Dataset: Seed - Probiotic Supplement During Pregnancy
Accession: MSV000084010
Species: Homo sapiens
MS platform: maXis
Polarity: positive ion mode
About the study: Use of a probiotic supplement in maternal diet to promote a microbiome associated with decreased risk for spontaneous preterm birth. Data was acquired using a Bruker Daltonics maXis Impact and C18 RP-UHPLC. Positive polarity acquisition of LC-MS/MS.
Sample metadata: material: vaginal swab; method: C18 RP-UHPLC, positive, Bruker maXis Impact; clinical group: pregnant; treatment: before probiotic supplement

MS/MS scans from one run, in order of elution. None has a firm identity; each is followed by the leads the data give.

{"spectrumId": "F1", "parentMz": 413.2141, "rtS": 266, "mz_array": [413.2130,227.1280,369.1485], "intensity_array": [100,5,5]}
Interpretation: Ion formula probably C19H34NaO8+.
Peak assignments: 369.1485 C16H26NaO8+ loss of C3H8; 413.2130 C19H34NaO8+ precursor

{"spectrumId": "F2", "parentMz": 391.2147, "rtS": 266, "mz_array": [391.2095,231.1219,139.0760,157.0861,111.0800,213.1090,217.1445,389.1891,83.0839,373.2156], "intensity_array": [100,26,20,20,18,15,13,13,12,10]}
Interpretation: Low-mass fragments fit 83.0839 C6H11+. No confident formula. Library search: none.

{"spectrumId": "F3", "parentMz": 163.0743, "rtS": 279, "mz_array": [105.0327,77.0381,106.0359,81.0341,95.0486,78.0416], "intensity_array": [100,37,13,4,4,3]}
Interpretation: Ion formula probably C10H11O2+. This scan alone may not settle the call.
Peak assignments: 77.0381 C6H5+ loss of C4H6O2; 81.0341 C5H5O+ loss of C5H6O; 95.0486 C6H7O+ loss of C4H4O; 105.0327 C7H5O+ loss of C3H6O
Structure candidates for C10H10O2 [M+H]+, most likely first: Benzoylacetone, CC(=O)CC(=O)c1ccccc1: 0.19; not listed: 0.81

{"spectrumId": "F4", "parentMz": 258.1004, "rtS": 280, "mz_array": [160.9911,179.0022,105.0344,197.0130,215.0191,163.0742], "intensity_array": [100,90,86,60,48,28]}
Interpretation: Reads as metal adduct ion.

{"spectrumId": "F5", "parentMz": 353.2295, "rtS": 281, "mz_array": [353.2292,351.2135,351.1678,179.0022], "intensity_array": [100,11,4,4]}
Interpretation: Ion formula probably C18H34NaO5+.

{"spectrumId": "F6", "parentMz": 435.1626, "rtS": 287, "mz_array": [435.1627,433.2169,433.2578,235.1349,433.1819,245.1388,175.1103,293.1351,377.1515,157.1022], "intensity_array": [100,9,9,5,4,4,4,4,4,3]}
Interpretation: Ion formula probably C20H28NaO9+. This scan alone may not settle the call.

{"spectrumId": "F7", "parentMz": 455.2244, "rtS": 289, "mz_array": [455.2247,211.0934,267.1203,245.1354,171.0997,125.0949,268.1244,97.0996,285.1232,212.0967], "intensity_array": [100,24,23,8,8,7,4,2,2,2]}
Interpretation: Ion formula probably C21H36NaO9+.
Peak assignments: 97.0996 C7H13+; 171.0997 C7H16NaO3+; 211.0934 C9H16NaO4+; 455.2247 C21H36NaO9+ precursor

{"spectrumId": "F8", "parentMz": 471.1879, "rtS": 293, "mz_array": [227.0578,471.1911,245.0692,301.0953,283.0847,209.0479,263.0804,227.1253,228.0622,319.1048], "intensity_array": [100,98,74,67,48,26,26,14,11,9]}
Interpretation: Formula candidates: C23H27N4O7+ 0.23; C21H32N2O8P+ 0.13. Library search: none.

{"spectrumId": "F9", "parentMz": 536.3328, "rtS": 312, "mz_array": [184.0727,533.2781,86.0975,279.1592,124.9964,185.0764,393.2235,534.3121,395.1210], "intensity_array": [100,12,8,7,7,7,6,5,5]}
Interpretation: Probably PC 18:1, C26H50NO8P, as [M+H]+.
Peak assignments: 86.0975 C5H12N+; 184.0727 C5H15NO4P+; 279.1592 C16H23O4+

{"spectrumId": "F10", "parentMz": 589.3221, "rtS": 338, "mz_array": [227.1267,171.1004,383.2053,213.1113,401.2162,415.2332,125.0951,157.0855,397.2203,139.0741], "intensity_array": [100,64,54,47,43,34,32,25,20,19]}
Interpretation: Ion formula probably C29H49O12+.
Peak assignments: 125.0951 C8H13O+; 139.0741 C8H11O2+; 157.0855 C8H13O3+; 171.1004 C9H15O3+; 213.1113 C11H17O4+; 227.1267 C12H19O4+; 383.2053 C20H31O7+; 397.2203 C21H33O7+ loss of C8H16O5; 401.2162 C20H33O8+ loss of C9H16O4; 415.2332 C21H35O8+ loss of C8H14O4

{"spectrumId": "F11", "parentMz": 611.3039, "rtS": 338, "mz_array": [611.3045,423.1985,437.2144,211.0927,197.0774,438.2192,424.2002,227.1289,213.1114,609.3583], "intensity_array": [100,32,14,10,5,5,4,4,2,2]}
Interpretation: Ion formula probably C29H48NaO12+.
Peak assignments: 197.0774 C8H14NaO4+; 211.0927 C9H16NaO4+; 227.1289 C12H19O4+; 611.3045 C29H48NaO12+ precursor

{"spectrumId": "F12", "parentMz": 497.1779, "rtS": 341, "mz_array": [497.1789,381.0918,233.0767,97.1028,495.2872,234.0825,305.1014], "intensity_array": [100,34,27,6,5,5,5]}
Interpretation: Ion C25H30NaO9+, likely [M+Na]+ of C25H30O9; structure open.
Peak assignments: 97.1028 C7H13+; 233.0767 C11H14NaO4+; 381.0918 C19H18NaO7+ loss of C6H12O2; 497.1789 C25H30NaO9+ precursor

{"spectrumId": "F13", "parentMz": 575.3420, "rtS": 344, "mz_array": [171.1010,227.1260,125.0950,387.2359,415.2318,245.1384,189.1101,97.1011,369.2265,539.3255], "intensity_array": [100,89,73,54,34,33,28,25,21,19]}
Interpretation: Ion formula probably C29H51O11+.
Peak assignments: 97.1011 C7H13+; 125.0950 C8H13O+; 171.1010 C9H15O3+; 227.1260 C12H19O4+; 245.1384 C12H21O5+; 369.2265 C20H33O6+; 387.2359 C20H35O7+ loss of C9H16O4; 415.2318 C21H35O8+ loss of C8H16O3; 539.3255 C29H47O9+ loss of 2 H2O

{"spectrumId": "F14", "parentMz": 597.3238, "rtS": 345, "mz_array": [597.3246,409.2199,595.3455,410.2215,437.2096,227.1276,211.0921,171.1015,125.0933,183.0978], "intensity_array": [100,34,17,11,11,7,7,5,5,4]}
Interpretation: Ion formula probably C29H50NaO11+.
Peak assignments: 125.0933 C6H14NaO+; 171.1015 C9H15O3+; 183.0978 C8H16NaO3+; 211.0921 C9H16NaO4+; 597.3246 C29H50NaO11+ precursor

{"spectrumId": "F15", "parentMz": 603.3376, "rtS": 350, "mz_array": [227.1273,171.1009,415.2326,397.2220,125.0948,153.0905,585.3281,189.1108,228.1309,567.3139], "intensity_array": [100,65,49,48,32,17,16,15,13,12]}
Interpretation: Ion formula probably C30H51O12+.
Peak assignments: 125.0948 C8H13O+; 153.0905 C9H13O2+; 171.1009 C9H15O3+; 189.1108 C9H17O4+; 227.1273 C12H19O4+; 397.2220 C21H33O7+; 415.2326 C21H35O8+ loss of C9H16O4; 567.3139 C30H47O10+ loss of 2 H2O; 585.3281 C30H49O11+ loss of H2O

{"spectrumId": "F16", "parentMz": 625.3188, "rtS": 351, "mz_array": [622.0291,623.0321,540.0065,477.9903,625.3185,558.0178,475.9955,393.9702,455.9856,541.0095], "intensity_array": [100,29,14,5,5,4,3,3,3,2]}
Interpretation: Ion formula C30H50NaO12+; adduct and structure open. This ion alone may not settle the call. Some main peaks are unassigned, so the spectrum may be mixed.

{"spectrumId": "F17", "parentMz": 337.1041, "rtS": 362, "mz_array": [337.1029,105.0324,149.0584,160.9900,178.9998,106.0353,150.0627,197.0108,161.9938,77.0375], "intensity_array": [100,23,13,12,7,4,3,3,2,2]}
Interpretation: [M+Na]+ of C18H18O5, probably Diethylene glycol dibenzoate, O=C(OCCOCCOC(=O)c1ccccc1)c1ccccc1. Class: Benzene and substituted derivatives.
Structure candidates for C18H18O5 [M+Na]+, most likely first: Diethylene glycol dibenzoate, O=C(OCCOCCOC(=O)c1ccccc1)c1ccccc1: 0.85; not listed: 0.15

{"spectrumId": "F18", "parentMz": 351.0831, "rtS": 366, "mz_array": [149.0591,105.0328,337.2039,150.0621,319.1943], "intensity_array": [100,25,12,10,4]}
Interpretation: Ion C18H16NaO6+, likely [M+Na]+ of C18H16O6; structure open. This scan alone may not settle the call.

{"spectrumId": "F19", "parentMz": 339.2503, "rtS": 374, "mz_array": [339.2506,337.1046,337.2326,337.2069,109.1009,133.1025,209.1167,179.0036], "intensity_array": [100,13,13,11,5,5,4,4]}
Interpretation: Ion formula C18H36NaO4+; adduct and structure open. This ion alone may not settle the call.

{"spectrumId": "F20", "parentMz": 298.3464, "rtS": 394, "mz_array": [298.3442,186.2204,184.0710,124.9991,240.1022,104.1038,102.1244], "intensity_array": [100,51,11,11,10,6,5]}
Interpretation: Ion formula probably C20H44N+.
Peak assignments: 186.2204 C12H28N+ loss of C8H16; 298.3442 C20H44N+ precursor

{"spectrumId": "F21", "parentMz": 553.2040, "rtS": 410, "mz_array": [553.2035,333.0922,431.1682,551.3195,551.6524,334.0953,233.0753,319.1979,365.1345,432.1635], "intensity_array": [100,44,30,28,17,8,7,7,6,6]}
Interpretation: Ion formula probably C28H34NaO10+. This scan alone may not settle the call.
Peak assignments: 333.0922 C15H18NaO7+; 365.1345 C20H22NaO5+ loss of C8H12O5; 553.2035 C28H34NaO10+ precursor
Structure candidates for C28H34O10 [M+Na]+, most likely first: bis[2-(2-benzoyloxyethoxy)ethyl] hexanedioate, O=C(CCCCC(=O)OCCOCCOC(=O)c1ccccc1)OCCOCCOC(=O)c1ccccc1: 0.34; not listed: 0.66

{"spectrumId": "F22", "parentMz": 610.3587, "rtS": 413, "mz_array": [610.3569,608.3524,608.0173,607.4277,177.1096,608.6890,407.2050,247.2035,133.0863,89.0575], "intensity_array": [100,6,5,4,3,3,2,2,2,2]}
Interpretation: No confident formula. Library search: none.

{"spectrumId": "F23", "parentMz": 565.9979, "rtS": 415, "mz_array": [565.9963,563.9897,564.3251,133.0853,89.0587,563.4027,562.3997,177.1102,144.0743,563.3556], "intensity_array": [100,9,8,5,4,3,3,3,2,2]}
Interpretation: Low-mass fragments fit 89.0587 C4H9O2+. No confident formula. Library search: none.

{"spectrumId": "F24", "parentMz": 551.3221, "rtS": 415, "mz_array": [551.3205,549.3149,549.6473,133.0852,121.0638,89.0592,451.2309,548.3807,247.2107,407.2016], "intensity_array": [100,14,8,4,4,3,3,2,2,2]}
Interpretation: Low-mass fragments fit 89.0592 C4H9O2+. No confident formula. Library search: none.

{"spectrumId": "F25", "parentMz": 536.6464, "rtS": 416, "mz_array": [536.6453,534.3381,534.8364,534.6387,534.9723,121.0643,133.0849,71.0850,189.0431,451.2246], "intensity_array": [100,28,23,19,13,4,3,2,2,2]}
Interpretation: Low-mass fragments fit 71.0850 C5H11+. No confident formula. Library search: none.

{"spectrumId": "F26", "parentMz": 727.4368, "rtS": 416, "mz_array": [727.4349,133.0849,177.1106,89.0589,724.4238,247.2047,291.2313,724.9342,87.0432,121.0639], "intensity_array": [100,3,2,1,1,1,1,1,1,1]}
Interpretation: Low-mass fragments fit 89.0589 C4H9O2+, 87.0432 C4H7O2+. No confident formula. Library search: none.

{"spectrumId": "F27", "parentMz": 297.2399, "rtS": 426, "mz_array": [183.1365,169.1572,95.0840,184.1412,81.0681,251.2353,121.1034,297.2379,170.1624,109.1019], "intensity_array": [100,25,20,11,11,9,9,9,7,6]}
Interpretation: Ion C18H33O3+, likely [M+H]+ of C18H32O3; structure open.
Peak assignments: 81.0681 C6H9+; 95.0840 C7H11+; 109.1019 C8H13+ loss of C10H20O3; 169.1572 C11H21O+ loss of C7H12O2; 183.1365 C11H19O2+ loss of C7H14O; 251.2353 C17H31O+ loss of CH2O2

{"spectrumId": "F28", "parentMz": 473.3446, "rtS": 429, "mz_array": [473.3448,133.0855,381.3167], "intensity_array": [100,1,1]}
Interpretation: Ion formula probably C24H50NaO7+. This scan alone may not settle the call.
Structure candidates for C24H50O7 [M+Na]+, most likely first: Hexaethylene glycol monododecyl ether, CCCCCCCCCCCCOCCOCCOCCOCCOCCOCCO: 0.34; not listed: 0.66

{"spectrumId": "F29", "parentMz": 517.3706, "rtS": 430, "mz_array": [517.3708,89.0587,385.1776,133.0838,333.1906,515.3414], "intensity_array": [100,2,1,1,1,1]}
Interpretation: Ion formula probably C26H54NaO8+.

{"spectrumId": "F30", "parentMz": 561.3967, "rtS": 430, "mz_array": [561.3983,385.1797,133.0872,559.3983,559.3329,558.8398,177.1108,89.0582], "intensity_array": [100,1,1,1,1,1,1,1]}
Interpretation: Ion formula probably C28H58NaO9+. This scan alone may not settle the call.

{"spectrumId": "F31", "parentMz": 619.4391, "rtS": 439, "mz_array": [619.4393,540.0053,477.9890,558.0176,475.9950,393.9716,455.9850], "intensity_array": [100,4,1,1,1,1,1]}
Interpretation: Ion formula C31H64NaO10+; adduct and structure open. This ion alone may not settle the call.

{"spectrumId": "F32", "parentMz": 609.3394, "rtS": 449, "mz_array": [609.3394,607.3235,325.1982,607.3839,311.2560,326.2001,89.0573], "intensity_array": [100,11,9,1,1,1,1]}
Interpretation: Ion formula probably C34H50NaO8+.

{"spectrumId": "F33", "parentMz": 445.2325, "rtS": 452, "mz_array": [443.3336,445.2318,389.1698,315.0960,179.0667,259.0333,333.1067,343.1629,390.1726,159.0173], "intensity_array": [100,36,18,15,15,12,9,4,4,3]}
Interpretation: Ion formula probably C20H39NaO7P+.

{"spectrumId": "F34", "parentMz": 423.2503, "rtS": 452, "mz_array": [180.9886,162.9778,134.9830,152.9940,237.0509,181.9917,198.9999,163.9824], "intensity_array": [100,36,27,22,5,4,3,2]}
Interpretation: [M+H]+ of C20H39O7P; best candidate, uncertain: dibutyl 2-dibutoxyphosphorylbutanedioate, CCCCOC(=O)CC(C(=O)OCCCC)P(=O)(OCCCC)OCCCC.
Peak assignments: 134.9830 C3H4O4P+; 152.9940 C3H6O5P+; 162.9778 C4H4O5P+; 180.9886 C4H6O6P+; 237.0509 C8H14O6P+ loss of C12H26O
Structure candidates for C20H39O7P [M+H]+, most likely first: dibutyl 2-dibutoxyphosphorylbutanedioate, CCCCOC(=O)CC(C(=O)OCCCC)P(=O)(OCCCC)OCCCC: 0.64; not listed: 0.36
